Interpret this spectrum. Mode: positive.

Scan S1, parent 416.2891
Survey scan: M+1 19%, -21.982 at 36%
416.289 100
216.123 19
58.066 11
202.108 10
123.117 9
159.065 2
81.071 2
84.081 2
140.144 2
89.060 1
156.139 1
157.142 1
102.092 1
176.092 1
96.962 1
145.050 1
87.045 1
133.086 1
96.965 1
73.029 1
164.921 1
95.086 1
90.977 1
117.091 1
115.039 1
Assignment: Fragments with one fitting formula: 156.139 C9H18NO+, 140.144 C9H18N+, 123.117 C9H15+, 102.092 C5H12NO+, 89.060 C4H9O2+, 87.045 C4H7O2+, 84.081 C5H10N+, 81.071 C6H9+. Observed at 55 s. Collision energy 27.5.

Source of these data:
Source: Homo sapiens
Mass spectrometer: Thermo Q Exactive Orbitrap
Study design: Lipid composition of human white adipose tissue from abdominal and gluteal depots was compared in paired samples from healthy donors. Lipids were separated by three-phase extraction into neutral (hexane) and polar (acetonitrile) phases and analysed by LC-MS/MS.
Sample: extract: acetonitrile phase (polar lipids); material: adipose tissue; clinical group: healthy; extraction phase: ACN; chromatography: Reversed phase; Thermo Accucore C18 (150 x 2.1mm,2.6um)
Project: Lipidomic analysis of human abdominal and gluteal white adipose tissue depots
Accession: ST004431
